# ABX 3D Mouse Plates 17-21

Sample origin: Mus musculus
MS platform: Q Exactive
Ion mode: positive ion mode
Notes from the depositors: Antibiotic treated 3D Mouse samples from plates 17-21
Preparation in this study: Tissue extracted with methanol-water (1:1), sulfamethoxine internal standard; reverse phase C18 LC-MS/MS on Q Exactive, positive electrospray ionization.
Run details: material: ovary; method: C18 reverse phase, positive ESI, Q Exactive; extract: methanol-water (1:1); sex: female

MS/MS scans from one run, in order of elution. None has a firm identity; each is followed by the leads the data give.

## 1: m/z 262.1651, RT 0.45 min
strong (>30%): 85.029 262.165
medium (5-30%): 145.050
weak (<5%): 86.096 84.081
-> Ion formula probably C12H24NO5+.
Peak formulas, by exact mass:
  85.029: C4H5O2+
  86.096: C5H12N+
  145.050: C6H9O4+
  262.165: precursor

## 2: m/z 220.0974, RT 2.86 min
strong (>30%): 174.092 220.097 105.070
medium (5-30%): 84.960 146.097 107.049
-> Ion formula C12H14NO3+; adduct and structure open. Likely class: Carboxylic acids and derivatives. This scan alone may not settle the call.
Peak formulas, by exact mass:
  105.070: C8H9+
  107.049: C7H7O+
  146.097: C10H12N+ (C2H2O3 lost)
  174.092: C11H12NO+ (CH2O2 lost)
  220.097: precursor

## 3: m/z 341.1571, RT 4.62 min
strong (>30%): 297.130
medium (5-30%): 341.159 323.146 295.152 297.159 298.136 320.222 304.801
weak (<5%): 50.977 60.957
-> Ion formula probably C15H26NaO7+.
Peak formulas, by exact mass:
  295.152: C14H24NaO5+ (CH2O2 lost)
  297.130: C13H22NaO6+ (C2H4O lost)
  323.146: C15H24NaO6+ (H2O lost)
  341.159: precursor

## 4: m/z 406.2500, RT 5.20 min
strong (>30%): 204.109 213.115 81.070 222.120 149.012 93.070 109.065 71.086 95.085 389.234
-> Low-mass fragments fit 109.065 C7H9O+, 95.085 C7H11+, 93.070 C7H9+, 81.070 C6H9+, 71.086 C5H11+.

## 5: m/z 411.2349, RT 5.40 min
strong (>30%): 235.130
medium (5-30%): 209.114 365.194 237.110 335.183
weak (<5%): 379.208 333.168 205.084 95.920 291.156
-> Candidate ion formulas, none certain: C20H36NaO7+ (75% of fragment height). Neutral losses: C2H6O to 365.194.

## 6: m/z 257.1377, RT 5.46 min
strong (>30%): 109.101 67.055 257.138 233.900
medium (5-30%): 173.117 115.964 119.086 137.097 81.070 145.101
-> Low-mass fragments fit 173.117 C9H17O3+, 145.101 C11H13+, 137.097 C9H13O+, 119.086 C9H11+, 109.101 C8H13+, 81.070 C6H9+, 67.055 C5H7+.

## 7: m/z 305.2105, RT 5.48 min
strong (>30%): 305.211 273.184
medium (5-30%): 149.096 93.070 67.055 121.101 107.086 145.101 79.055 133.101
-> Ion formula C19H29O3+; adduct and structure open.
Peak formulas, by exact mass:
  67.055: C5H7+
  79.055: C6H7+
  93.070: C7H9+
  107.086: C8H11+
  121.101: C9H13+
  133.101: C10H13+
  145.101: C11H13+
  149.096: C10H13O+
  305.211: precursor

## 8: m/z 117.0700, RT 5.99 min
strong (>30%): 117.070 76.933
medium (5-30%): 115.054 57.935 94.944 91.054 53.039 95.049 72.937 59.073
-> Ion formula C9H9+; adduct and structure open. Possibly formed in the source.

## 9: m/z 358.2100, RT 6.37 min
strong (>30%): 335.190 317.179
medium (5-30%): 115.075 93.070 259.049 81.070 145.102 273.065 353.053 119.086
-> Low-mass fragments fit 119.086 C9H11+, 115.075 C6H11O2+, 93.070 C7H9+, 81.070 C6H9+.

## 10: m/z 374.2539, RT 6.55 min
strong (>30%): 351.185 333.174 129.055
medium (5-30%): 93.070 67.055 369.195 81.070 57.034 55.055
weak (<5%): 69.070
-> Low-mass fragments fit 129.055 C6H9O3+, 93.070 C7H9+, 81.070 C6H9+, 67.055 C5H7+, 57.034 C3H5O+, 55.055 C4H7+.

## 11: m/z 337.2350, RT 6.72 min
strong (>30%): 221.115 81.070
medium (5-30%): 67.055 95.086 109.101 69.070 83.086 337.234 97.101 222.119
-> Ion formula probably C18H34NaO4+. This ion alone may not settle the call.
Peak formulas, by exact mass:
  67.055: C5H7+
  69.070: C5H9+
  81.070: C6H9+
  83.086: C6H11+
  95.086: C7H11+
  97.101: C7H13+
  109.101: C8H13+
  221.115: C11H18NaO3+
  337.234: precursor

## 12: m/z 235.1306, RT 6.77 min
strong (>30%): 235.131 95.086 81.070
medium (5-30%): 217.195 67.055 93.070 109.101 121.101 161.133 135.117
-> Ion formula probably C12H20NaO3+. This ion alone may not settle the call.
Peak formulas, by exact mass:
  67.055: C5H7+
  81.070: C6H9+
  93.070: C7H9+
  95.086: C7H11+
  109.101: C8H13+
  121.101: C9H13+
  135.117: C10H15+
  161.133: C12H17+ (H3NaO3 lost)
  235.131: precursor

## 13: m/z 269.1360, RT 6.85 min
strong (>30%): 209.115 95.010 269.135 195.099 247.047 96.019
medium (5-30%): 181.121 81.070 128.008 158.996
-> C12H22NaO5+; most likely C12H22O5 as [M+Na]+. No structure assigned.
Peak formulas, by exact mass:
  81.070: C6H9+
  95.010: C3H4NaO2+
  181.121: C9H18NaO2+ (C3H4O3 lost)
  195.099: C9H16NaO3+ (C3H6O2 lost)
  209.115: C10H18NaO3+ (C2H4O2 lost)
  269.135: precursor

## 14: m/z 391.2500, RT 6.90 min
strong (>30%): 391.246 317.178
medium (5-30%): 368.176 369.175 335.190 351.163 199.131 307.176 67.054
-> Candidate ion formulas, none certain: C24H31N4O+ (36% of fragment height). Low-mass fragments fit 67.054 C5H7+.

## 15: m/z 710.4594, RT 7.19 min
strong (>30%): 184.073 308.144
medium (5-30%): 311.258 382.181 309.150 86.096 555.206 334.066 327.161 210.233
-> Candidate ion formulas, none certain: C35H69NO11P+ (72% of fragment height). If right, neutral C35H68NO11P, [M+H]+. If C35H69NO11P+: fragment formulas: 311.258 C19H35O3+, 308.144 C23H18N+, 184.073 C5H15NO4P+, 86.096 C5H12N+.

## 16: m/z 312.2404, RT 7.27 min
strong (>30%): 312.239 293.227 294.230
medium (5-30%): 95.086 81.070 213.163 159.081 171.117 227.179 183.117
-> Ion formula C22H31O+; adduct and structure open. The selected precursor is its M+1 isotope peak.

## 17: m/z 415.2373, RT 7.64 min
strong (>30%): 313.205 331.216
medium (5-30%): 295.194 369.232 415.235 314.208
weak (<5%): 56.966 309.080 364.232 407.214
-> Candidate ion formulas, none certain: C18H41O6P2+ (61% of fragment height); C19H35N4O4S+ (68% of fragment height). If right, neutral C18H40O6P2, [M+H]+. If C18H41O6P2+: fragment formulas: 369.232 C17H39O4P2+, 331.216 C14H37O4P2+, 313.205 C14H35O3P2+.

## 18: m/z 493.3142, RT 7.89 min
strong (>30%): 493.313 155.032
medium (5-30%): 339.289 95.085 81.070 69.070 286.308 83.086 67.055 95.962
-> Ion formula probably C26H46NaO7+.
Peak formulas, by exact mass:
  67.055: C5H7+
  69.070: C5H9+
  81.070: C6H9+
  83.086: C6H11+
  95.085: C7H11+
  155.032: C5H8NaO4+
  339.289: C21H39O3+
  493.313: precursor
